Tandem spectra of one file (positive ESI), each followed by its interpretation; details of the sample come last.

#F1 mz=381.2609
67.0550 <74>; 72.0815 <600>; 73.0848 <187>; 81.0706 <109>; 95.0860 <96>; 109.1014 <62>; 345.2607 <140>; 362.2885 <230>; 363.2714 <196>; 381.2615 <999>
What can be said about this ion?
By mass alone: 109.1014 C8H13+, 95.0860 C7H11+, 81.0706 C6H9+, 72.0815 C4H10N+, 67.0550 C5H7+. No formula scored well. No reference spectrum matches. Retention time: 4.5 min.

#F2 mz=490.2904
86.0970 <999> [C5H12N+]; 116.0708 <290> [C5H10NO2+]; 229.1547 <82> [C11H21N2O3+]; 234.1488 <342> [C14H20NO2+]; 262.1436 <141> [C15H20NO3+]
Identity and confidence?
Ion formula probably C26H40N3O6+. Likely class: Carboxylic acids and derivatives. (p = 0.86). Retention time: 4.5 min.

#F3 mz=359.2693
60.0452 <203> [C2H6NO+]; 67.0549 <198> [C5H7+]; 72.0814 <937> [C4H10N+]; 79.0550 <247> [C6H7+]; 93.0703 <313> [C7H9+]; 107.0860 <220> [C8H11+]; 121.1013 <361> [C9H13+]; 243.1745 <202> [C17H23O+]; 342.2422 <605>; 359.2694 <999> [precursor]
Best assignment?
Ion formula probably C22H35N2O2+. (p = 0.76). Retention time: 4.3 min.

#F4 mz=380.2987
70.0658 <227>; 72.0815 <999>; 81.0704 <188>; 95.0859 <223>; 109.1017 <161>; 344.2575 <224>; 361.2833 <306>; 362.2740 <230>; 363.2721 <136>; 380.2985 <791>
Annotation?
By mass alone: 109.1017 C8H13+, 95.0859 C7H11+, 81.0704 C6H9+, 72.0815 C4H10N+, 70.0658 C4H8N+. Possible markers: 70.0658 (proline immonium). No formula scored well. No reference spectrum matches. Retention time: 4.5 min.

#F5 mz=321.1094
69.0707 <78> [C5H9+]; 81.0703 <114> [C6H9+]; 94.9185 <42>; 169.1010 <55> [C13H13+]; 213.1275 <88> [C15H17O+]; 239.1422 <60>; 277.1953 <55>; 321.1094 <999> [precursor]
Identity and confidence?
[M+Na]+ of C18H18O4, probably Enterolactone, O=C1OCC(Cc2cccc(O)c2)C1Cc1cccc(O)c1. This ion alone may not settle the call. (p = 0.70). Retention time: 4.3 min.

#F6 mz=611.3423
108.0811 <164> [C7H10N+]; 126.0917 <52> [C7H12NO+]; 150.0912 <414> [C9H12NO+]; 168.1019 <999> [C9H14NO2+]; 169.1052 <64>; 275.1756 <236> [C16H23N2O2+]; 293.1861 <618> [C16H25N2O3+]; 294.1867 <53>
What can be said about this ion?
Ion formula probably C33H47N4O7+. Likely class: Tetrapyrroles and derivatives. A better scan would help confirm this. (p = 0.82). Retention time: 4.5 min.

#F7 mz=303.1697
124.0759 <47> [C7H10NO+]; 147.1169 <39> [C11H15+]; 148.0758 <49> [C9H10NO+]; 166.0865 <112> [C9H12NO2+]; 180.1015 <168> [C10H14NO2+]; 230.1410 <55>; 243.1492 <899> [C15H19N2O+ (C2H4O2 lost)]; 244.1525 <63>; 287.1389 <41> [C16H19N2O3+ (CH4 lost)]; 303.1704 <999> [precursor]
What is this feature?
[M+H]+ of C17H22N2O3; a weak lead is CCC1=C(C)C(=O)NC1=Cc1[nH]c(C)c(CCC(=O)O)c1C or something close to it. Likely class: Tetrapyrroles and derivatives. (p = 0.51). Retention time: 4.6 min.
Chance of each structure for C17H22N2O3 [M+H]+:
CCC1=C(C)C(=O)NC1=Cc1[nH]c(C)c(CCC(=O)O)c1C: 0.29
CCC1=C(CC)C(=Cc2[nH]cc(CCC(=O)O)c2C)NC1=O: 0.05
CCC1=C(C)C(=O)NC1=Cc1cc(C)c(CCCC(=O)O)[nH]1: 0.04
not listed: 0.62

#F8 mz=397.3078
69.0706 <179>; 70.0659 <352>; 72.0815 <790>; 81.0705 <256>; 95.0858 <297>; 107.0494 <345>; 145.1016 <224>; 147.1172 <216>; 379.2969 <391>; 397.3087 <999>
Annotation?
By mass alone: 147.1172 C11H15+, 145.1016 C11H13+, 107.0494 C7H7O+, 95.0858 C7H11+, 81.0705 C6H9+, 69.0706 C5H9+. No formula scored well. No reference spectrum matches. Retention time: 4.2 min.

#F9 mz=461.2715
389.2510 <913> [C18H38NaO7+ (C3H4O2 lost)]; 390.2549 <87>; 461.2706 <999> [precursor]
Annotation?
Ion C21H42NaO9+, likely [M+Na]+ of C21H42O9; structure open. A better scan would help confirm this. (p = 0.73). Retention time: 4.3 min.
Chance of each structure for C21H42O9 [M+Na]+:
CC(O)COC(C)COC(C)COC(C)COC(C)COC(C)COCCC(=O)O: 0.17
CC(O)COC(C)COC(C)COC(C)COC(C)COC(C)COC(C)C(=O)O (in silico): 0.08
not listed: 0.75

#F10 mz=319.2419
121.1014 <58> [C9H13+]; 159.1170 <91> [C12H15+]; 173.1324 <67> [C13H17+]; 195.1170 <69> [C15H15+]; 209.1325 <123> [C16H17+]; 211.1483 <93> [C16H19+]; 223.1481 <150> [C17H19+ (C7H12 lost)]; 237.1641 <67> [C18H21+ (C6H10 lost)]; 263.1802 <90> [C20H23+ (C4H8 lost)]; 319.2421 <999> [precursor]
Annotation?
Ion formula probably C24H31+. (p = 0.77). Retention time: 4.5 min.

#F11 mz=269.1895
81.0704 <83> [C6H9+]; 93.0701 <105> [C7H9+]; 133.1005 <67> [C10H13+]; 143.0860 <58> [C11H11+]; 156.0765 <60>; 223.0865 <75>; 227.1783 <66>; 241.1951 <87> [C18H25+ (CO lost)]; 251.1777 <84>; 269.1903 <999> [precursor]
What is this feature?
Ion formula probably C19H25O+. (p = 0.77). Retention time: 4.3 min.
Chance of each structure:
6-Dehydrotestosterone, CC12CCC(=O)C=C1C=CC1C2CCC2(C)C(O)CCC12 as [M+H-H2O]+: 0.29
CC1=C2CCC3C(C=CC4=CC(=O)CCC43C)C2CC1 as [M+H]+ (in silico): 0.03
not listed: 0.68

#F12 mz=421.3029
81.0706 <58> [C6H9+]; 109.1015 <45> [C8H13+]; 119.0860 <49> [C9H11+]; 124.0396 <148> [C6H6NO2+]; 145.1017 <45> [C11H13+]; 147.1163 <51> [C11H15+]; 149.0960 <49> [C10H13O+]; 172.8164 <45>; 315.1684 <224>; 421.3028 <999> [precursor]
Which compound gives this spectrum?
Ion C22H42N2NaO4+, likely [M+Na]+ of C22H42N2O4; structure open. This ion alone may not settle the call. (p = 0.86). Retention time: 4.6 min.

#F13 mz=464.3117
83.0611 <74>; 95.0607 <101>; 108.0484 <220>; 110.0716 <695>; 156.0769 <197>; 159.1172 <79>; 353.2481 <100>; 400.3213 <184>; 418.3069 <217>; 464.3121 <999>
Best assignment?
Losses from the precursor: CH2O2 to 418.3069. By mass alone: 159.1172 C12H15+, 156.0769 C6H10N3O2+, 110.0716 C5H8N3+, 95.0607 C5H7N2+, 83.0611 C4H7N2+. Possible markers: 110.0716 (histidine immonium). No formula scored well. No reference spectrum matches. Retention time: 4.4 min.

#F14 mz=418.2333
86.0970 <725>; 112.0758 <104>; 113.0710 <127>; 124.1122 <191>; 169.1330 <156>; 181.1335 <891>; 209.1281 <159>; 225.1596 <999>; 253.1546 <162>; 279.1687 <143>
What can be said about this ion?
By mass alone: 124.1122 C8H14N+, 113.0710 C5H9N2O+, 112.0758 C6H10NO+, 86.0970 C5H12N+. Possible markers: 86.0970 (leucine or isoleucine immonium). No formula scored well. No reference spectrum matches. Retention time: 4.4 min.

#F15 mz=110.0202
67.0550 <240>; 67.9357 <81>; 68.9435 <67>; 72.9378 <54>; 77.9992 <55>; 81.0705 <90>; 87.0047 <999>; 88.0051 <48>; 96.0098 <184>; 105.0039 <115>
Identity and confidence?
Probably not a sample metabolite as such: magnesium adduct ion, MgC2H4N3O+. A better scan would help confirm this. (p = 0.90). Retention time: 4.5 min.

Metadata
Species: Rattus norvegicus
Mass spectrometer: Q Exactive
Sample: time: time point 1; treatment: prebiotic diet (GOS and polydextrose); latitude and longitude as deposited: 42.06 N, 87.67 W; extract: methanol-water methanol-water (1:1); strain: Sprague Dawley; material: feces; method: C18 reverse phase, positive mode, Q Exactive
Data set: ONR Primary - Stool and Plasma
